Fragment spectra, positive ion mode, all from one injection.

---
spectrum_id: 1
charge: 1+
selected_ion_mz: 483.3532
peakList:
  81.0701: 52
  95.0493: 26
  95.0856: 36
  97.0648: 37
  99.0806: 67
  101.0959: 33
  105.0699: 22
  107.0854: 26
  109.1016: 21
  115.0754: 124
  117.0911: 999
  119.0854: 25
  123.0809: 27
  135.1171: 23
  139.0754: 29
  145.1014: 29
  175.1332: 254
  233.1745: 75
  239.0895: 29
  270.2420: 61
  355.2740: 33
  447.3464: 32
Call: Likely PPG (8), CC(O)COC(C)COC(C)COC(C)COC(C)COC(C)COC(C)COC(C)CO or a close isomer (C24H50O9, [M+H]+). Class: Organooxygen compounds. tR 8.3 min.
Candidates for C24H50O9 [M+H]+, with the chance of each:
PPG (8), CC(O)COC(C)COC(C)COC(C)COC(C)COC(C)COC(C)COC(C)CO: 32%
CC(O)COC(C)COC(C)COC(C)COCC(C)OCC(C)OCC(C)OCC(C)O: 6%
none of these: 62%
Peaks:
81.0701: C6H9+
99.0806: C6H11O+
115.0754: C6H11O2+
117.0911: C6H13O2+
175.1332: C9H19O3+
233.1745: C12H25O4+

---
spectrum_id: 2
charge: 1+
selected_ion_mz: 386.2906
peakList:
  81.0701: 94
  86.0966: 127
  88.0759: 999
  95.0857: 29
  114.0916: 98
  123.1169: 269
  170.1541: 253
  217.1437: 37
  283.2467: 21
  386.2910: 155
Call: [M+H]+ of C21H39NO5; a weak lead is COC(=O)CCCCCCCCC(=O)OC1CC(C)(C)N(OC)C(C)(C)C1 or something close to it. Class: Fatty Acyls. tR 8.4 min.
Peaks:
81.0701: C6H9+
86.0966: C5H12N+
88.0759: C4H10NO+
114.0916: C6H12NO+
123.1169: C9H15+
170.1541: C10H20NO+
386.2910: C21H40NO5+ (precursor)

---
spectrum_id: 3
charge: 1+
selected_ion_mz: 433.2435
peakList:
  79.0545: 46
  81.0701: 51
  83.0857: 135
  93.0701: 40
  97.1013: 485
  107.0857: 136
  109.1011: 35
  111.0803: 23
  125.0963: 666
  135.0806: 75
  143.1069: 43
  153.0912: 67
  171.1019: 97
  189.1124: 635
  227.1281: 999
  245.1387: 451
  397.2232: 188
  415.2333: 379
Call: Probably not a sample metabolite as such: magnesium adduct ion, MgC18H39N3O5S+. tR 8.4 min.

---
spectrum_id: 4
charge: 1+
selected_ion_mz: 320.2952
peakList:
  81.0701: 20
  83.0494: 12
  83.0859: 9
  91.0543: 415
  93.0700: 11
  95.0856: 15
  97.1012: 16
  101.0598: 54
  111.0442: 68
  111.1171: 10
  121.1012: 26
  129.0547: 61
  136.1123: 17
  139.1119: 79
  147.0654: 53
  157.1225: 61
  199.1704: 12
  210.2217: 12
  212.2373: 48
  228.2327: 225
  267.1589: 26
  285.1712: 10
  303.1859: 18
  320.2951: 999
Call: Ion formula probably C21H38NO+. A better scan would help confirm this. tR 8.5 min.
Candidates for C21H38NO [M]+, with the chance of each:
benzyl-(2-hydroxydodecyl)-dimethylazanium, CCCCCCCCCCC(O)C[N+](C)(C)Cc1ccccc1: 13%
benzyl-(12-hydroxydodecyl)-dimethylazanium, C[N+](C)(CCCCCCCCCCCCO)Cc1ccccc1: 8%
benzyl-(11-hydroxydodecyl)-dimethylazanium, CC(O)CCCCCCCCCC[N+](C)(C)Cc1ccccc1: 3%
none of these: 76%
Peaks:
81.0701: C6H9+
91.0543: C7H7+
121.1012: C9H13+
136.1123: C9H14N+
139.1119: C9H15O+
212.2373: C14H30N+
228.2327: C14H30NO+ (loss of C7H8)
320.2951: C21H38NO+ (precursor)

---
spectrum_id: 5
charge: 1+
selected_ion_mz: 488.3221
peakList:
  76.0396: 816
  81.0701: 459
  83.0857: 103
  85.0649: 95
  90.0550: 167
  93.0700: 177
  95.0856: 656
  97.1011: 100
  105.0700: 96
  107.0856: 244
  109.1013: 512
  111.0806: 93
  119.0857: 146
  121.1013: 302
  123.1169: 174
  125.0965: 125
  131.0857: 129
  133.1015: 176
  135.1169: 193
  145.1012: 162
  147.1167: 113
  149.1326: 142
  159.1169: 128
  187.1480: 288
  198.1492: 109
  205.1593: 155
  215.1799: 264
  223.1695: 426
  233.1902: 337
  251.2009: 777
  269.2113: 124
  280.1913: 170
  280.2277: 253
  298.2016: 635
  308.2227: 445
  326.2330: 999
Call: Ion C25H46NO8+, likely [M+H]+ of C25H45NO8; structure open. Class: Carboxylic acids and derivatives. tR 8.5 min.
Peaks:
76.0396: C2H6NO2+
81.0701: C6H9+
83.0857: C6H11+
85.0649: C5H9O+
90.0550: C3H8NO2+
93.0700: C7H9+
95.0856: C7H11+
97.1011: C7H13+
105.0700: C8H9+
107.0856: C8H11+
109.1013: C8H13+
111.0806: C7H11O+
119.0857: C9H11+
121.1013: C9H13+
123.1169: C9H15+
125.0965: C8H13O+
131.0857: C10H11+
133.1015: C10H13+
135.1169: C10H15+
145.1012: C11H13+
147.1167: C11H15+
149.1326: C11H17+
159.1169: C12H15+
187.1480: C14H19+
198.1492: C11H20NO2+
205.1593: C14H21O+
215.1799: C16H23+
223.1695: C14H23O2+
233.1902: C16H25O+
251.2009: C16H27O2+
269.2113: C16H29O3+
280.1913: C16H26NO3+
280.2277: C17H30NO2+
298.2016: C16H28NO4+
308.2227: C18H30NO3+
326.2330: C18H32NO4+

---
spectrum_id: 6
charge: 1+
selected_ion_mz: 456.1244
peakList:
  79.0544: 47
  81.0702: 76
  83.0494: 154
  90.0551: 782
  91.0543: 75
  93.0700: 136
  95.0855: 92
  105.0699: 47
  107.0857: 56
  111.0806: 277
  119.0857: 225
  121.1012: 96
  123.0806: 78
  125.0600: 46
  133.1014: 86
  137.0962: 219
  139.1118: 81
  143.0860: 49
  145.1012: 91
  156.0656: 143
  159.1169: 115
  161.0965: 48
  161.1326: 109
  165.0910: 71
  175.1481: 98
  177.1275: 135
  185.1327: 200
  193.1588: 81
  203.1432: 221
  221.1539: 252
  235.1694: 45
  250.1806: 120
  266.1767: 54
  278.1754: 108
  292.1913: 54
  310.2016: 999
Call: Low-mass fragments fit 161.1326 C12H17+, 159.1169 C12H15+, 156.0656 C7H10NO3+, 145.1012 C11H13+, 139.1118 C9H15O+, 137.0962 C9H13O+, 133.1014 C10H13+, 123.0806 C8H11O+, 121.1012 C9H13+, 119.0857 C9H11+, 111.0806 C7H11O+, 107.0857 C8H11+, 95.0855 C7H11+, 93.0700 C7H9+, 91.0543 C7H7+, 90.0551 C3H8NO2+, 83.0494 C5H7O+, 81.0702 C6H9+. tR 8.7 min.

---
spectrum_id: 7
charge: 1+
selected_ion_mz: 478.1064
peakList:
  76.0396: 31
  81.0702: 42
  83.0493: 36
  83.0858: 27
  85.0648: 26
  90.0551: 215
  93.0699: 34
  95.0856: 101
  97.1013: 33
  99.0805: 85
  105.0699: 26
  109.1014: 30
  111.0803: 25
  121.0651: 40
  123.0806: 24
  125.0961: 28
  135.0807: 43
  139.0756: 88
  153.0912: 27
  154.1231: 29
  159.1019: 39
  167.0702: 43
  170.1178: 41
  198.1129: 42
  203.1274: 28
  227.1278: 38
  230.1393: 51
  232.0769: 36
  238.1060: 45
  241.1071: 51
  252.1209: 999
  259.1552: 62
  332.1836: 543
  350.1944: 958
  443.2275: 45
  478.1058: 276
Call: Low-mass fragments fit 139.0756 C8H11O2+, 99.0805 C6H11O+, 95.0856 C7H11+, 90.0551 C3H8NO2+. tR 8.7 min.

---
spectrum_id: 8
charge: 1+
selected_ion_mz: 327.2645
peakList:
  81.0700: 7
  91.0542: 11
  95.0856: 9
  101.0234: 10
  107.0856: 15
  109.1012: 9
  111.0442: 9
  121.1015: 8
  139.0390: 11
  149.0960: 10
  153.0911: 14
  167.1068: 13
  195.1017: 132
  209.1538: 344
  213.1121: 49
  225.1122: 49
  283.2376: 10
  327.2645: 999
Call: Candidate ion formulas, none certain: C18H35N2O3+ (73% of fragment height). tR 8.7 min.

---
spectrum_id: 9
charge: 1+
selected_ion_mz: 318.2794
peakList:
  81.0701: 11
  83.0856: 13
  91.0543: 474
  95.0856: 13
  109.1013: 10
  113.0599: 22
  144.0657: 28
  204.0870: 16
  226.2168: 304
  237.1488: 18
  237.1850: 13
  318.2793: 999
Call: Ion C21H36NO+, likely [M]+ of C21H36NO; structure open. Class: Benzene and substituted derivatives. tR 8.7 min.
Candidates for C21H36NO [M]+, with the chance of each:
CC(=O)CCCCCCCCCC[N+](C)(C)Cc1ccccc1 (in silico): 23%
none of these: 77%
Peaks:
91.0543: C7H7+
226.2168: C14H28NO+ (loss of C7H8)
318.2793: C21H36NO+ (precursor)

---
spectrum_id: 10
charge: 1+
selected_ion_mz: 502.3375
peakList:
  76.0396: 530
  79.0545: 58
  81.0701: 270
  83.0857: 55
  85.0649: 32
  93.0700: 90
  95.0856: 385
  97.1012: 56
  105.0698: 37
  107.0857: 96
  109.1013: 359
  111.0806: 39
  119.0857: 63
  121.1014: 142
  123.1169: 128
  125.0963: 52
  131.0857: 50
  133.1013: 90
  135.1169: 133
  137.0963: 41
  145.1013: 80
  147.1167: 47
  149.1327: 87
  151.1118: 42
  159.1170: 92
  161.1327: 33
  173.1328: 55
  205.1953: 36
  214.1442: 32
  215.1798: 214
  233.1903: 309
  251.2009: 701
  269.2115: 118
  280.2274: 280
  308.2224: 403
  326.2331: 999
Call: Ion C26H48NO8+, likely [M+H]+ of C26H47NO8; structure open. Class: Carboxylic acids and derivatives. tR 9.0 min.
Peaks:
76.0396: C2H6NO2+
79.0545: C6H7+
81.0701: C6H9+
83.0857: C6H11+
93.0700: C7H9+
95.0856: C7H11+
97.1012: C7H13+
107.0857: C8H11+
109.1013: C8H13+
119.0857: C9H11+
121.1014: C9H13+
123.1169: C9H15+
125.0963: C8H13O+
131.0857: C10H11+
133.1013: C10H13+
135.1169: C10H15+
137.0963: C9H13O+
145.1013: C11H13+
147.1167: C11H15+
149.1327: C11H17+
151.1118: C10H15O+
159.1170: C12H15+
173.1328: C13H17+
215.1798: C16H23+
233.1903: C16H25O+
251.2009: C16H27O2+
269.2115: C16H29O3+
280.2274: C17H30NO2+
308.2224: C18H30NO3+
326.2331: C18H32NO4+

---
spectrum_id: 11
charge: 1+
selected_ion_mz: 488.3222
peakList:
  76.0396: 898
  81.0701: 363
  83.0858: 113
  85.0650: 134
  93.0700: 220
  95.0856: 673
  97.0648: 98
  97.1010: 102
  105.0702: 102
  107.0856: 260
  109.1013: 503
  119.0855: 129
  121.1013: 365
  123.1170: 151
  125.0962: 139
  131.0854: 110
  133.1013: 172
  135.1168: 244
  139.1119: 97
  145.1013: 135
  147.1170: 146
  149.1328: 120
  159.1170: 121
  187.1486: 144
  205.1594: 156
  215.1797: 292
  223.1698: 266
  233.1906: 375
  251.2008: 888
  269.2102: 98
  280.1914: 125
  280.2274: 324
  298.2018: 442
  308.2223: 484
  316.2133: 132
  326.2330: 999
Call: Ion C25H46NO8+, likely [M+H]+ of C25H45NO8; structure open. Class: Carboxylic acids and derivatives. tR 9.2 min.
Peaks:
76.0396: C2H6NO2+
81.0701: C6H9+
83.0858: C6H11+
85.0650: C5H9O+
93.0700: C7H9+
95.0856: C7H11+
97.0648: C6H9O+
97.1010: C7H13+
105.0702: C8H9+
107.0856: C8H11+
109.1013: C8H13+
119.0855: C9H11+
121.1013: C9H13+
123.1170: C9H15+
125.0962: C8H13O+
131.0854: C10H11+
133.1013: C10H13+
135.1168: C10H15+
139.1119: C9H15O+
145.1013: C11H13+
147.1170: C11H15+
149.1328: C11H17+
159.1170: C12H15+
187.1486: C14H19+
205.1594: C14H21O+
215.1797: C16H23+
223.1698: C14H23O2+
233.1906: C16H25O+
251.2008: C16H27O2+
280.1914: C16H26NO3+
280.2274: C17H30NO2+
298.2018: C16H28NO4+
308.2223: C18H30NO3+
326.2330: C18H32NO4+

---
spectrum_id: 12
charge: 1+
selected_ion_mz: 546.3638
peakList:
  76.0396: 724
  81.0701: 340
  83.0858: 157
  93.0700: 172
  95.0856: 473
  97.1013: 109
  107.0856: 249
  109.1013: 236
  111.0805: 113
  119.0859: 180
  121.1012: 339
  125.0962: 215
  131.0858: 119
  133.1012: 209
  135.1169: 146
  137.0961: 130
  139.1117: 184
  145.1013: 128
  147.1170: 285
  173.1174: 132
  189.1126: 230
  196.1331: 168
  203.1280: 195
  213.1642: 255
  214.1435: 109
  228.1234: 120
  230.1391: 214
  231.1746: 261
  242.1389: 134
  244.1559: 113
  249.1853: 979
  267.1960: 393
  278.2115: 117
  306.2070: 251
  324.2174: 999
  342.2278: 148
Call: Ion formula probably C28H52NO9+. tR 9.4 min.
Peaks:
76.0396: C2H6NO2+
81.0701: C6H9+
83.0858: C6H11+
93.0700: C7H9+
95.0856: C7H11+
97.1013: C7H13+
107.0856: C8H11+
109.1013: C8H13+
111.0805: C7H11O+
119.0859: C9H11+
121.1012: C9H13+
125.0962: C8H13O+
131.0858: C10H11+
133.1012: C10H13+
135.1169: C10H15+
137.0961: C9H13O+
139.1117: C9H15O+
145.1013: C11H13+
147.1170: C11H15+
173.1174: C9H17O3+
189.1126: C9H17O4+
196.1331: C11H18NO2+
203.1280: C10H19O4+
213.1642: C16H21+
214.1435: C11H20NO3+
228.1234: C11H18NO4+
230.1391: C11H20NO4+
231.1746: C16H23O+
242.1389: C12H20NO4+
249.1853: C16H25O2+
267.1960: C16H27O3+
278.2115: C17H28NO2+
324.2174: C18H30NO4+
342.2278: C18H32NO5+

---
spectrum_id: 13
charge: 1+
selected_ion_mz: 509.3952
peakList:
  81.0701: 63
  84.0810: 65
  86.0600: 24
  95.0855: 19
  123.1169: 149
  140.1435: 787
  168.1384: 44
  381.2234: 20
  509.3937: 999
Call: Ion formula probably C29H53N2O5+. Class: Fatty Acyls. tR 9.4 min.
Peaks:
81.0701: C6H9+
84.0810: C5H10N+
123.1169: C9H15+
140.1435: C9H18N+
168.1384: C10H18NO+
509.3937: C29H53N2O5+ (precursor)

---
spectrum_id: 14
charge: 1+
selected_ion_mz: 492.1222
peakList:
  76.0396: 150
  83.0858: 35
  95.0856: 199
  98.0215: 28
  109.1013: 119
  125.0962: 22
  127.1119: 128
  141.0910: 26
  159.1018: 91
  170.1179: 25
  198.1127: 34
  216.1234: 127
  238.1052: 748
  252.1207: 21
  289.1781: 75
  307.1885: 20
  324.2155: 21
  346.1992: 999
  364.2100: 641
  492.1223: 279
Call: Low-mass fragments fit 159.1018 C8H15O3+, 127.1119 C8H15O+, 109.1013 C8H13+, 95.0856 C7H11+, 76.0396 C2H6NO2+. tR 9.5 min.

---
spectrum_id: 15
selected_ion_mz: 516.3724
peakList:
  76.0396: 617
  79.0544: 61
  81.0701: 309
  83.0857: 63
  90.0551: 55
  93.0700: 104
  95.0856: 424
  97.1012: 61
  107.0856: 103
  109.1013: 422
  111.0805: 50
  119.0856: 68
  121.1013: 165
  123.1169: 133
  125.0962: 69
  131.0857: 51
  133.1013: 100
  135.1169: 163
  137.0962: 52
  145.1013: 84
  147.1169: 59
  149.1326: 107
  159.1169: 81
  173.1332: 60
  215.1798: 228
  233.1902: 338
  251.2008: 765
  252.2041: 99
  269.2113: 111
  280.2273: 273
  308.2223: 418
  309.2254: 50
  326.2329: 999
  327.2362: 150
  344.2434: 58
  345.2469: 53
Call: Ion formula probably C28H54NO5S+. tR 9.5 min.
Peaks:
76.0396: C2H6NO2+
79.0544: C6H7+
81.0701: C6H9+
83.0857: C6H11+
90.0551: C3H8NO2+
93.0700: C7H9+
95.0856: C7H11+
97.1012: C7H13+
107.0856: C8H11+
109.1013: C8H13+
111.0805: C7H11O+
119.0856: C9H11+
121.1013: C9H13+
123.1169: C9H15+
125.0962: C8H13O+
131.0857: C10H11+
133.1013: C10H13+
135.1169: C10H15+
137.0962: C9H13O+
145.1013: C11H13+
147.1169: C11H15+
149.1326: C11H17+
159.1169: C12H15+
173.1332: C13H17+
215.1798: C16H23+
233.1902: C16H25O+
251.2008: C16H27O2+
269.2113: C16H29O3+
280.2273: C17H30NO2+
308.2223: C18H30NO3+
326.2329: C18H32NO4+
344.2434: C18H34NO5+
345.2469: C19H37O3S+

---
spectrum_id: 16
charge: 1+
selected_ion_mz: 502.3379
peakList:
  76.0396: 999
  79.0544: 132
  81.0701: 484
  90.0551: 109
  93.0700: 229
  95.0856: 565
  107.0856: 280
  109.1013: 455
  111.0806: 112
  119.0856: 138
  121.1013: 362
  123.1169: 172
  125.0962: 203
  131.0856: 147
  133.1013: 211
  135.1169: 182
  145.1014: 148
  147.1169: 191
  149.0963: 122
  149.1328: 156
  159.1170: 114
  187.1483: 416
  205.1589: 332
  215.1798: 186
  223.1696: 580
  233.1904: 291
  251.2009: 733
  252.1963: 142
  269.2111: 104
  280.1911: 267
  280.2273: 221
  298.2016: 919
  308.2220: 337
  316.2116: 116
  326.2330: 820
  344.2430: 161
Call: Ion C26H48NO8+, likely [M+H]+ of C26H47NO8; structure open. Class: Carboxylic acids and derivatives. tR 9.8 min.
Peaks:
76.0396: C2H6NO2+
79.0544: C6H7+
81.0701: C6H9+
90.0551: C3H8NO2+
93.0700: C7H9+
95.0856: C7H11+
107.0856: C8H11+
109.1013: C8H13+
111.0806: C7H11O+
119.0856: C9H11+
121.1013: C9H13+
123.1169: C9H15+
125.0962: C8H13O+
131.0856: C10H11+
133.1013: C10H13+
135.1169: C10H15+
145.1014: C11H13+
147.1169: C11H15+
149.0963: C10H13O+
149.1328: C11H17+
159.1170: C12H15+
187.1483: C14H19+
205.1589: C14H21O+
215.1798: C16H23+
223.1696: C14H23O2+
233.1904: C16H25O+
251.2009: C16H27O2+
252.1963: C15H26NO2+
269.2111: C16H29O3+
280.1911: C16H26NO3+
280.2273: C17H30NO2+
298.2016: C16H28NO4+
308.2220: C18H30NO3+
316.2116: C16H30NO5+
326.2330: C18H32NO4+
344.2430: C18H34NO5+

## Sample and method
Source given for the study: environmental samples
Instrument: Q Exactive
Sample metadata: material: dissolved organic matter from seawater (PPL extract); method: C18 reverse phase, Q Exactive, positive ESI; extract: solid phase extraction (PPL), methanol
Study: Lab ETNP 2017 and 2018
Tags: DOM, marine metabolomes
MassIVE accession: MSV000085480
